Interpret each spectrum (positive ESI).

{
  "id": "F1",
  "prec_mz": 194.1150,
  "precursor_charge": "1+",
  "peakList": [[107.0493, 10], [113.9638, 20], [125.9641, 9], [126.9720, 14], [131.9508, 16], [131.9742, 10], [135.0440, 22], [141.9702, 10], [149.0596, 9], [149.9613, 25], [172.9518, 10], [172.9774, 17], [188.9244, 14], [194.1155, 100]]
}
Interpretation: Likely inorganic or metal-containing ion. This scan alone may not settle the call. Estimated probability 0.78. Observed at 139 s.

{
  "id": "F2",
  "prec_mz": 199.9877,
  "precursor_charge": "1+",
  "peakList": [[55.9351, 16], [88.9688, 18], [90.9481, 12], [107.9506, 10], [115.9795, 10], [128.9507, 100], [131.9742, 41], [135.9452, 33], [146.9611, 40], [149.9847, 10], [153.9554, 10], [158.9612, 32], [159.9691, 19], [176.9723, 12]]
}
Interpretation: Likely inorganic or metal-containing ion. Estimated probability 0.80. Observed at 115 s.

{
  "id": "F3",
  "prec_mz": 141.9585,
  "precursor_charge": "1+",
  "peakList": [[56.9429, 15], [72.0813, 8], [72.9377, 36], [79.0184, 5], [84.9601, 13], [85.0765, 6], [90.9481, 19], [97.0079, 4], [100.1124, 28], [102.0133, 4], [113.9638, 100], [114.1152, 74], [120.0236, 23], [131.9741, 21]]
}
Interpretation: Likely inorganic or metal-containing ion. Estimated probability 0.80. Observed at 142 s.

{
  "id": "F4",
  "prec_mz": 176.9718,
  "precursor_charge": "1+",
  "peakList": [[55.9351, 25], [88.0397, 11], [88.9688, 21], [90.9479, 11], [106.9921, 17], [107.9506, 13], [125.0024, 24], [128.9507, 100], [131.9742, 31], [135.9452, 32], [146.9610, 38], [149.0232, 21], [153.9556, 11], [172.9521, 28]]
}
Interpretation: Likely inorganic or metal-containing ion. Estimated probability 0.80. Observed at 122 s.

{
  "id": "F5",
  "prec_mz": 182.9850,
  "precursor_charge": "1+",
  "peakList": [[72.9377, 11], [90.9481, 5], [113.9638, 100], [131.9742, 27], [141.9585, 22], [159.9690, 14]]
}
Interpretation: Likely inorganic or metal-containing ion. Estimated probability 0.80. Observed at 141 s.

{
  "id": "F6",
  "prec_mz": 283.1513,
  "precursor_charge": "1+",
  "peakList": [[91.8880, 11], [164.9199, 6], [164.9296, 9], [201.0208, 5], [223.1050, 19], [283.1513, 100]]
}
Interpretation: Best ion formula, uncertain: C13H24NaO5+. This scan alone may not settle the call. Observed at 126 s.

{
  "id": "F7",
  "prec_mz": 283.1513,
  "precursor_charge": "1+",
  "peakList": [[64.0103, 2], [95.0857, 4, "C7H11+ (C6H13NaO5 lost)"], [99.0444, 7, "C5H7O2+ (C8H17NaO3 lost)"], [119.0863, 3, "C9H11+ (C4H13NaO5 lost)"], [121.1015, 4, "C9H13+ (C4H11NaO5 lost)"], [129.8685, 3], [134.9406, 3], [161.8816, 3], [164.9298, 7], [167.1066, 5, "C10H15O2+ (C3H9NaO3 lost)"], [265.1411, 19, "C13H22NaO4+ (H2O lost)"], [266.1436, 4], [283.1511, 100, "C13H24NaO5+ precursor"]]
}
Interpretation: Best ion formula, uncertain: C13H24NaO5+. Estimated probability 0.73. Observed at 139 s.

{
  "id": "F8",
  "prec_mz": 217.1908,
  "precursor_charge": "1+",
  "peakList": [[55.0550, 26, "C4H7+ (C7H18N2O2 lost)"], [67.0549, 33, "C5H7+ (C6H18N2O2 lost)"], [79.0548, 20, "C6H7+ (C5H18N2O2 lost)"], [83.0860, 18, "C6H11+ (C5H14N2O2 lost)"], [97.1014, 41, "C7H13+ (C4H12N2O2 lost)"], [107.0858, 19, "C8H11+ (C3H14N2O2 lost)"], [109.1013, 86, "C8H13+ (C3H12N2O2 lost)"], [125.0962, 31, "C8H13O+ (C3H12N2O lost)"], [155.1065, 87], [172.1329, 100, "C9H18NO2+ (C2H7N lost)"], [172.9521, 37], [173.1169, 100], [173.1365, 18], [176.9719, 30]]
}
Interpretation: Best ion formula, uncertain: C11H25N2O2+. Another ion of the same compound would help confirm this. Estimated probability 0.81. Observed at 151 s.

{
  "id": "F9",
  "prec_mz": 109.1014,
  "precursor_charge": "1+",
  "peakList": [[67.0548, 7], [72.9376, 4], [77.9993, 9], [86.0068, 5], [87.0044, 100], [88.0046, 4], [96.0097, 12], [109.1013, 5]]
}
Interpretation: The ion is C8H13+. This scan alone may not settle the call. Much of the strong signal is not assigned to this ion. Observed at 147 s.

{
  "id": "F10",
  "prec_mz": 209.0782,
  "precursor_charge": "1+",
  "peakList": [[71.0498, 8, "C4H7O+ (C5H7NaO3 lost)"], [81.0703, 11, "C6H9+ (C3H5NaO4 lost)"], [84.9601, 18], [95.0859, 8, "C7H11+ (C2H3NaO4 lost)"], [99.0443, 26, "C5H7O2+ (C4H7NaO2 lost)"], [105.0337, 13, "C7H5O+ (C2H9NaO3 lost)"], [123.0804, 19, "C8H11O+ (CH3NaO3 lost)"], [135.0803, 8, "C9H11O+ (H3NaO3 lost)"], [149.0596, 28, "C9H9O2+ (H5NaO2 lost)"], [151.1117, 13], [167.1431, 9], [187.9164, 10], [191.1068, 7], [209.0781, 100, "C9H14NaO4+ precursor"]]
}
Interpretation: Best ion formula, uncertain: C9H14NaO4+. Estimated probability 0.55. Observed at 135 s.
Ranked candidates for C9H14O4 [M+Na]+: (3,5-dimethyl-2-oxooxan-4-yl) acetate, CC(=O)OC1C(C)COC(=O)C1C 0.08; 1-acetyloxycyclohexane-1-carboxylic acid, CC(=O)OC1(C(=O)O)CCCCC1 0.04; none of these 0.88

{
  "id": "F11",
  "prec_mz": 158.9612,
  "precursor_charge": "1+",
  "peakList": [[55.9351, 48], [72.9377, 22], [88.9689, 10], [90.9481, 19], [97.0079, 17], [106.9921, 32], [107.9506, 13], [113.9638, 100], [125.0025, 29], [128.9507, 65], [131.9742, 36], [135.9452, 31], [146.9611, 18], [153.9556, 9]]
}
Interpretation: Likely inorganic or metal-containing ion. Estimated probability 0.80. Observed at 148 s.

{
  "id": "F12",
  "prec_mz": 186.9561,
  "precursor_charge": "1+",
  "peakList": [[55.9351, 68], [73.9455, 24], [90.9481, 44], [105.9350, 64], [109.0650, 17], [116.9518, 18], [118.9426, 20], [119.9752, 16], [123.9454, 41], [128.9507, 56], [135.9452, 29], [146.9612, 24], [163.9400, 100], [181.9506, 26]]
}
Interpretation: Likely inorganic or metal-containing ion. Estimated probability 0.80. Observed at 120 s.

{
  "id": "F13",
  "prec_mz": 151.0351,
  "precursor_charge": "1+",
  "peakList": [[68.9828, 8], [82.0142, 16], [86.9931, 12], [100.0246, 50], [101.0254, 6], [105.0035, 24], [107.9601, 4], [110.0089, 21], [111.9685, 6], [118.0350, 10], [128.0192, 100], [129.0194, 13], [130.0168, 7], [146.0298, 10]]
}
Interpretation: Reads as magnesium adduct ion (MgC5H7N2O2+). Estimated probability 0.79. Observed at 116 s.

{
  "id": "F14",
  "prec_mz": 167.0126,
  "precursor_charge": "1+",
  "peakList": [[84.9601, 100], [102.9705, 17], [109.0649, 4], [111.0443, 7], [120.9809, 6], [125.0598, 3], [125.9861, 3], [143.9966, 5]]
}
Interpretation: Likely inorganic or metal-containing ion. Estimated probability 0.80. Observed at 125 s.

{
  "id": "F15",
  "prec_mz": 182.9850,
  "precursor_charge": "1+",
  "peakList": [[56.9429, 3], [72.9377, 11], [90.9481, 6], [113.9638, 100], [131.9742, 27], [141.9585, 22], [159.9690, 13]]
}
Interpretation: Likely inorganic or metal-containing ion. Estimated probability 0.80. Observed at 130 s.

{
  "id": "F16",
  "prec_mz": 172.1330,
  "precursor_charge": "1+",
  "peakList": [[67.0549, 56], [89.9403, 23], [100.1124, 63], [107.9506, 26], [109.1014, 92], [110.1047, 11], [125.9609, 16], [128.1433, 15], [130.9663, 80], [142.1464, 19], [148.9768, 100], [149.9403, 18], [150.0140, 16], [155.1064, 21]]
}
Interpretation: The ion is C9H18NO2+. Much of the strong signal is not assigned to this ion. Observed at 126 s.

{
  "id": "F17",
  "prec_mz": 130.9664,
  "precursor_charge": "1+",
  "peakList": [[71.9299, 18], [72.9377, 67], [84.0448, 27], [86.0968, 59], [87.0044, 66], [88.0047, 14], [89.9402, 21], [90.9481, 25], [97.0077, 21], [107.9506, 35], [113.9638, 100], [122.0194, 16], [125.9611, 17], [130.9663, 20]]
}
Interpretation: Reads as iron adduct ion (FeC2H5NO2+). Estimated probability 0.97. Observed at 117 s.

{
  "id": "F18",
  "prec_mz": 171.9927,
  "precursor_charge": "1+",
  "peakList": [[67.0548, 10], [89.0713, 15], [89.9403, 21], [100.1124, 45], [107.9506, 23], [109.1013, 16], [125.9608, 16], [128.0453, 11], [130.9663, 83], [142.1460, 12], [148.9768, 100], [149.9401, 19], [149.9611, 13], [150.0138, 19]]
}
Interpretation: Likely inorganic or metal-containing ion. Estimated probability 0.80. Observed at 112 s.

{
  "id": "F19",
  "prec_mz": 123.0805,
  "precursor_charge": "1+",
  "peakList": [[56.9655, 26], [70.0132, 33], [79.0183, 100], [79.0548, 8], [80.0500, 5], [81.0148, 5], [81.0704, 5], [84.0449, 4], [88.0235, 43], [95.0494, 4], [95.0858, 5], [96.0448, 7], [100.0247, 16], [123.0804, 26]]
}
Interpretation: Likely formula C8H10O ([M+H]+, ion C8H11O+). Observed at 147 s.

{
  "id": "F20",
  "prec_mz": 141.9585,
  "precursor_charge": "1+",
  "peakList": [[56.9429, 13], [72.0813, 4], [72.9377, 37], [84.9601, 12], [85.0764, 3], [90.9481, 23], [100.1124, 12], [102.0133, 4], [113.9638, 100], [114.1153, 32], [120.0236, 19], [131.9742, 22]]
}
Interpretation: Likely inorganic or metal-containing ion. Estimated probability 0.80. Observed at 121 s.

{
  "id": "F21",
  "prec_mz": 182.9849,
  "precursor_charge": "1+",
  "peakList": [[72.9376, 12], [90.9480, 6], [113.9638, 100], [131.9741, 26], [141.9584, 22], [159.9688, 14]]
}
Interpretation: Likely inorganic or metal-containing ion. Estimated probability 0.80. Observed at 109 s.

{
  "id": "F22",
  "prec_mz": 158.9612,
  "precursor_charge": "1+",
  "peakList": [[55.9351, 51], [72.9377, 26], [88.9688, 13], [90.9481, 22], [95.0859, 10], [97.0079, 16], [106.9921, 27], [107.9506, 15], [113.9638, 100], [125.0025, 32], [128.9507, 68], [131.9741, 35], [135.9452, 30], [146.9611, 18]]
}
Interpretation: Likely inorganic or metal-containing ion. Estimated probability 0.80. Observed at 134 s.

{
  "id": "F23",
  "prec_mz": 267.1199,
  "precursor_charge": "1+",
  "peakList": [[88.9534, 4], [91.8873, 6], [95.1076, 4], [96.1131, 4], [99.0445, 8, "C5H7O2+ (C7H13NaO3 lost)"], [167.1068, 7, "C10H15O2+ (C2H5NaO3 lost)"], [168.0768, 5], [191.1067, 7, "C12H15O2+ (H5NaO3 lost)"], [208.8687, 5], [209.1171, 16, "C12H17O3+ (H3NaO2 lost)"], [231.1371, 6], [239.1701, 5], [249.1107, 6, "C12H18NaO4+ (H2O lost)"], [267.1198, 100, "C12H20NaO5+ precursor"]]
}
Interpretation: Likely formula C12H20O5 ([M+Na]+, ion C12H20NaO5+). This scan alone may not settle the call. Estimated probability 0.70. Observed at 140 s.

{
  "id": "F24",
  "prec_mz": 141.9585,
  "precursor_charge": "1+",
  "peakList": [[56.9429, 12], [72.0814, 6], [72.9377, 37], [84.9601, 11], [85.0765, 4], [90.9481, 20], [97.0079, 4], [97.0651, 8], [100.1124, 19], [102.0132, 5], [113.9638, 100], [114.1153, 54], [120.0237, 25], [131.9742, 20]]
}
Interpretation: Likely inorganic or metal-containing ion. Estimated probability 0.80. Observed at 131 s.

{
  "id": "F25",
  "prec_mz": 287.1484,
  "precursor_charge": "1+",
  "peakList": [[74.0971, 5], [90.9771, 13], [107.0493, 19, "C7H7O+ (C7H16O5 lost)"], [135.0802, 15, "C9H11O+ (C5H12O5 lost)"], [163.0751, 44], [164.0787, 8], [167.0700, 100, "C9H11O3+ (C5H12O3 lost)"], [168.0734, 10], [193.0860, 7, "C11H13O3+ (C3H10O3 lost)"], [195.1013, 35, "C11H15O3+ (C3H8O3 lost)"], [196.1049, 6], [207.1378, 10, "C13H19O2+ (CH4O4 lost)"], [213.1119, 31, "C11H17O4+ (C3H6O2 lost)"], [235.0965, 5, "C13H15O4+ (CH8O2 lost)"]]
}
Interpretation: Likely formula C14H22O6 ([M+H]+, ion C14H23O6+). Estimated probability 0.85. Observed at 145 s.
Ranked candidates for C14H22O6 [M+H]+: COc1cc(CCCO)cc(OC)c1OC(CO)CO 0.13; none of these 0.87

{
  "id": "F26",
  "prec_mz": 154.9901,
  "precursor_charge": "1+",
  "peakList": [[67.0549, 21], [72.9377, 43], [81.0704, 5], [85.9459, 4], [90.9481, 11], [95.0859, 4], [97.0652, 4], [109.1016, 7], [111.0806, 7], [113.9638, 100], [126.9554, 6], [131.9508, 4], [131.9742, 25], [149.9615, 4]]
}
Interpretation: Reads as iron adduct ion (FeC4H7N2O+). Estimated probability 0.94. Observed at 132 s.

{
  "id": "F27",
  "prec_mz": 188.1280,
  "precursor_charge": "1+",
  "peakList": [[79.0547, 16, "C6H7+ (C3H11NO3 lost)"], [83.0860, 12, "C6H11+ (C3H7NO3 lost)"], [93.0702, 15, "C7H9+ (C2H9NO3 lost)"], [97.1015, 30, "C7H13+ (C2H5NO3 lost)"], [107.0857, 58, "C8H11+ (CH7NO3 lost)"], [111.0807, 20, "C7H11O+ (C2H7NO2 lost)"], [124.1122, 17, "C8H14N+ (CH2O2 + H2O lost)"], [125.0961, 65, "C8H13O+ (CH5NO2 lost)"], [135.0803, 47, "C9H11O+ (2 H2O + NH3 lost)"], [142.1224, 28, "C8H16NO+ (CH2O2 lost)"], [152.1070, 19, "C9H14NO+ (2 H2O lost)"], [153.0907, 36, "C9H13O2+ (H2O + NH3 lost)"], [170.1172, 100, "C9H16NO2+ (H2O lost)"], [171.1013, 11, "C9H15O3+ (NH3 lost)"]]
}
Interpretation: Tentatively 9-amino-9-oxononanoic acid, NC(=O)CCCCCCCC(=O)O (C9H17NO3, [M+H]+). Estimated probability 0.52. Observed at 143 s.
Ranked candidates for C9H17NO3 [M+H]+: 9-amino-9-oxononanoic acid, NC(=O)CCCCCCCC(=O)O 0.52; 8-amino-7-oxononanoic acid, CC(N)C(=O)CCCCCC(=O)O 0.07; 8-amino-2-methyl-8-oxooctanoic acid, CC(CCCCCC(N)=O)C(=O)O 0.05; none of these 0.36

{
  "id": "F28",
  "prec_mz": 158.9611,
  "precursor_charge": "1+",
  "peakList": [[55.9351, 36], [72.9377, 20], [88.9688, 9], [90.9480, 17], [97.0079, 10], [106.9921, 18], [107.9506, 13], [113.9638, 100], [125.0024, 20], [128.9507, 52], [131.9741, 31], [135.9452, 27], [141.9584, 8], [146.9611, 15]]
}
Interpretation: Likely inorganic or metal-containing ion. Estimated probability 0.80. Observed at 112 s.

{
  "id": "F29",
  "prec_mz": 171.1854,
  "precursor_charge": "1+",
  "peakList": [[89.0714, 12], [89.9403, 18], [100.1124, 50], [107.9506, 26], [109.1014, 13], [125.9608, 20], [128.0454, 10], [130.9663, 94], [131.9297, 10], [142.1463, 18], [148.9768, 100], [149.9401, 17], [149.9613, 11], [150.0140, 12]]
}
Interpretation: Best ion formula, uncertain: C10H23N2+. This scan alone may not settle the call. Much of the strong signal is not assigned to this ion. Observed at 112 s.

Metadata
Organism: Homo sapiens
Mass spectrometer: Q Exactive
Study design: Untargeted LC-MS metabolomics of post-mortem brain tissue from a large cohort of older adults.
Sample metadata: material: brain tissue
Title: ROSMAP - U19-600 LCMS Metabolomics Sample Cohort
